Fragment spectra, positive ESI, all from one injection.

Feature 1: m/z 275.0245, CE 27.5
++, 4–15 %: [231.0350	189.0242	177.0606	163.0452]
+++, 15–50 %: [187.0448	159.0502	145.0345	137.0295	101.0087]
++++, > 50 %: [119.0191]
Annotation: Precursor loses CO2 to 231.0350, C3H2O3 to 189.0242.

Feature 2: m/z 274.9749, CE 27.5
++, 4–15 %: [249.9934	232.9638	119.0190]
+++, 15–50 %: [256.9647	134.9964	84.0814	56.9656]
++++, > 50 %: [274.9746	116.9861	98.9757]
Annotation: Reads as inorganic or metal-containing ion.

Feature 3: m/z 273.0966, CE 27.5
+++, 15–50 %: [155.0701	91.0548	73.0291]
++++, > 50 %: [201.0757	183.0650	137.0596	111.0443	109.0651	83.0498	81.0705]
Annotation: Precursor loses C6H10O5 to 111.0443. Fragments with one fitting formula: 111.0443 C6H7O2+, 109.0651 C7H9O+, 91.0548 C7H7+, 81.0705 C6H9+.

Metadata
Source given for the study: Passiflora edulis
Instrument: Q Exactive
Title: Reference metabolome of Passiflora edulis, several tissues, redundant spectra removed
